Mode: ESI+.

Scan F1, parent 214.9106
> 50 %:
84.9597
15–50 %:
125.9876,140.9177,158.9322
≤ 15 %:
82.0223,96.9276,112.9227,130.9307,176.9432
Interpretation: Likely inorganic or metal-containing ion. (p = 0.80). tR 0.7 min.

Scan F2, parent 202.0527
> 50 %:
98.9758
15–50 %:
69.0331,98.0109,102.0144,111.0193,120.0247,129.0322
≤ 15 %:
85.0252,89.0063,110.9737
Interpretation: Probably not a sample metabolite as such: calcium adduct ion, CaC8H13NONa+. (p = 0.56). tR 0.8 min.

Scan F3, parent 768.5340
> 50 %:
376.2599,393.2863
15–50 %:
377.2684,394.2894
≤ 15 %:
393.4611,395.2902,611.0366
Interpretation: Likely CC(C)(C)C(=O)Nc1cc(NC(=O)C(C)(C)C)cc(NC(=O)C(C)(C)C)c1 (C21H33N3O3, [2M+NH4]+). This ion alone may not settle the call. (p = 0.70). tR 12.9 min.

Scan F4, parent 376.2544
> 50 %:
292.2018 [C16H26N3O2+ (C5H8O lost)],293.1897,302.1861 [C17H24N3O2+ (C4H10O lost)]
15–50 %:
209.1290 [C11H17N2O2+],210.1147 [C11H16NO3+],275.1762 [C16H23N2O2+],303.1884,358.2462 [C21H32N3O2+ (H2O lost)]
≤ 15 %:
218.1346,294.1859 [C20H24NO+ (CH10N2O2 lost)]
Interpretation: Tentative composition C21H34N3O3+. (p = 0.63). tR 12.9 min.
Structure candidates for C21H33N3O3 [M+H]+, most likely first: CC(C)(C)C(=O)Nc1cc(NC(=O)C(C)(C)C)cc(NC(=O)C(C)(C)C)c1: 43%; CC(C)CC(=O)Nc1cc(NC(=O)C(C)(C)C)cc(NC(=O)C(C)(C)C)c1: 4%; other: 53%

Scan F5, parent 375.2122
> 50 %:
83.0517,95.0504 [C6H7O+],201.1285 [C14H17O+]
15–50 %:
67.0531 [C5H7+],113.0946 [C7H13O+],191.1444 [C13H19O+],293.1880 [C21H25O+ (CH6O4 lost)],297.1803,302.1885,315.1904
Interpretation: Tentative composition C22H31O5+. (p = 0.80). tR 13.2 min.

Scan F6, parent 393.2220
> 50 %:
191.1432 [C13H19O+],219.1378 [C14H19O2+],376.2608
15–50 %:
95.0495 [C6H7O+],133.1022 [C10H13+],175.1476 [C13H19+],201.1299,255.1610 [C14H23O4+],297.1725 [C16H25O5+ (C6H8O lost)],377.2632
Interpretation: Ion C22H33O6+, likely [M+H]+ of C22H32O6; structure open. Class: Prenol lipids. A better scan would help confirm this. (p = 0.77). tR 13.2 min.
Structure candidates, most likely first: Forskolin, C=CC1(C)CC(=O)C2(O)C(C)(O1)C(OC(C)=O)C(O)C1C(C)(C)CCC(O)C12C as [M+H-H2O]+: 11%; C=CC1(C)CC(=O)C2(O)C(C)(O1)C(OC(C)=O)C=C1C(C)(C)CCC(O)C12C as [M+H]+: 6%; C=CC1(C)CC(=O)C23C(C)(O1)C(OC(C)=O)C2(O)C1C(C)(C)CCC(O)C13C as [M+H]+: 5%; other: 78%

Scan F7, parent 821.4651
> 50 %:
375.2198 [C22H31O5+],393.2242
15–50 %:
113.0960 [C7H13O+],297.1788,309.1661,315.1917 [C20H27O3+],333.2108,357.2158 [C15H33O9+],376.2235,394.2297
Interpretation: Tentative composition C44H69O14+. A better scan would help confirm this. (p = 0.83). tR 13.3 min.

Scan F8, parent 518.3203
> 50 %:
104.1070 [C5H14NO+],184.0753
15–50 %:
518.3231 [C26H49NO7P+ precursor]
≤ 15 %:
86.0967 [C5H12N+],105.1079,185.0762,258.1083,500.3117 [C26H47NO6P+ (H2O lost)],501.3297
Interpretation: Ion C26H49NO7P+, likely [M+H]+ of C26H48NO7P; structure open. Class: Glycerophospholipids. (p = 0.88). tR 14.4 min.

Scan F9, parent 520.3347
> 50 %:
104.1075 [C5H14NO+],184.0745
≤ 15 %:
86.0999,105.1094,185.0770,258.1121,502.3262 [C26H49NO6P+ (H2O lost)]
Interpretation: Tentatively the lipid LPC 18:2 (C26H50NO7P, [M+H]+). (p = 0.66). tR 15.5 min.

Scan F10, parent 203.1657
> 50 %:
67.0537 [C5H7+],81.0706 [C6H9+],93.0698 [C7H9+],95.0862 [C7H11+],105.0701 [C8H9+ (C3H14O3 lost)],107.0861 [C8H11+ (C3H12O3 lost)],109.1009 [C8H13+ (C3H10O3 lost)],119.0846 [C9H11+ (C2H12O3 lost)],147.1169
15–50 %:
69.0695 [C5H9+]
Interpretation: Tentative composition C11H23O3+. A better scan would help confirm this. (p = 0.64). tR 16.0 min.

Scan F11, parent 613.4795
> 50 %:
613.4816 [C39H65O5+ precursor]
15–50 %:
335.2609 [C21H35O3+],595.4732 [C39H63O4+ (H2O lost)]
≤ 15 %:
109.1027 [C8H13+],137.1337 [C10H17+],259.2126,261.2231 [C18H29O+],261.2570 [C19H33+],337.2744 [C21H37O3+],596.4980
Interpretation: Ion C39H65O5+, likely [M+H]+ of C39H64O5; structure open. (p = 0.76). tR 23.5 min.

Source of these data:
Sample origin: Eremophila paisleyi
Instrument: micrOTOF-Q II
Phylogenetic clade: h
Setting: eremean
Material: leaf extract
Title: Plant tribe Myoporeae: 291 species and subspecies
Tags: Eremophila, Scrophulariaceae, Myoporeae, diterpenoid, serrulatane, viscidane
